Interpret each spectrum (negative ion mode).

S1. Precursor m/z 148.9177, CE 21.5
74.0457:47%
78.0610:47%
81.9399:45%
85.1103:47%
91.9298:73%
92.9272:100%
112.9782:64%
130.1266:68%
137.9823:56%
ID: Reads as inorganic or metal-containing ion. A better scan would help confirm this. Observed at 5.0 min.

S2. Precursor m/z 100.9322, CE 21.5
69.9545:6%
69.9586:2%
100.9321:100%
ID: Reads as inorganic or metal-containing ion. Observed at 5.0 min.

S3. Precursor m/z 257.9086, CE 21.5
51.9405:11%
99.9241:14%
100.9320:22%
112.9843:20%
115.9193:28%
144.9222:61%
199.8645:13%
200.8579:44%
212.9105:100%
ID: Reads as inorganic or metal-containing ion. Observed at 5.0 min.

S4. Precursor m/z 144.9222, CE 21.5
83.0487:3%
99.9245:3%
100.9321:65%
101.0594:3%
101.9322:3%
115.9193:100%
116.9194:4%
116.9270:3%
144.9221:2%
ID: Reads as inorganic or metal-containing ion. Observed at 4.9 min.

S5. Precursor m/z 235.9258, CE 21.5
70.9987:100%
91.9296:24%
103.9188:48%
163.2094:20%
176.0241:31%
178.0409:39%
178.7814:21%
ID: Reads as inorganic or metal-containing ion. A better scan would help confirm this. Observed at 4.9 min.

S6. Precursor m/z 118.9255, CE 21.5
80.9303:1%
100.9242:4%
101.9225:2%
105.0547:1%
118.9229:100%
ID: Reads as inorganic or metal-containing ion. Observed at 4.9 min.

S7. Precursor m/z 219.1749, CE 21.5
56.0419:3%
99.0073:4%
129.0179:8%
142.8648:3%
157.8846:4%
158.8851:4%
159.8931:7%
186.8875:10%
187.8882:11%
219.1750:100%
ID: Ion formula probably C15H23O-. A better scan would help confirm this. The spectrum may be mixed. Observed at 4.9 min.

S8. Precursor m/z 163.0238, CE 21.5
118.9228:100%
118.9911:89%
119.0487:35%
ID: Reads as inorganic or metal-containing ion. Observed at 4.9 min.

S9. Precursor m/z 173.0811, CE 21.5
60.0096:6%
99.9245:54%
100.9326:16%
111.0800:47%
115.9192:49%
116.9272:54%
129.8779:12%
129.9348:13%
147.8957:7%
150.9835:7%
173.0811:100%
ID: Reads as inorganic or metal-containing ion. Observed at 5.0 min.

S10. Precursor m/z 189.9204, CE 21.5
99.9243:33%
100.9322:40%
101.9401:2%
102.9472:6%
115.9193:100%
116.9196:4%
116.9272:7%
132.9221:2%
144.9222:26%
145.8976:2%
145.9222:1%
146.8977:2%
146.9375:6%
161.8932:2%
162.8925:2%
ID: Reads as inorganic or metal-containing ion. Observed at 5.0 min.

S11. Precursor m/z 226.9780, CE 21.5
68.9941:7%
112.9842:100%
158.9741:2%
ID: Reads as inorganic or metal-containing ion. A better scan would help confirm this. Observed at 4.9 min.

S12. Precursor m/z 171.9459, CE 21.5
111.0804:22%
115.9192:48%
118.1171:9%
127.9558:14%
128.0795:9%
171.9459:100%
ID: Reads as inorganic or metal-containing ion. A better scan would help confirm this. Observed at 5.0 min.

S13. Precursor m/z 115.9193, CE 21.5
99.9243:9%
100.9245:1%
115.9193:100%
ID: Reads as inorganic or metal-containing ion. A better scan would help confirm this. Observed at 4.9 min.

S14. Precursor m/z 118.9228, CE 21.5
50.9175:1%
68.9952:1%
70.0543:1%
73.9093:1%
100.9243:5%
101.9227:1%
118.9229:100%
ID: Reads as inorganic or metal-containing ion. A better scan would help confirm this. Observed at 5.0 min.

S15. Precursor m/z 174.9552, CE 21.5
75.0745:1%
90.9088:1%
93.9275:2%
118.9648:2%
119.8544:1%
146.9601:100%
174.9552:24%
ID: Reads as inorganic or metal-containing ion. Observed at 5.0 min.

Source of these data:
Sample origin: Solanum lycopersicum
Acquired on: Thermo Q Exactive Plus Orbitrap
Extract: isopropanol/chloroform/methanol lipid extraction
Material: roots
Treatment: hypoxia (48 h waterlogging)
Method: C30 reversed phase, negative mode
Strain: Moneymaker
Run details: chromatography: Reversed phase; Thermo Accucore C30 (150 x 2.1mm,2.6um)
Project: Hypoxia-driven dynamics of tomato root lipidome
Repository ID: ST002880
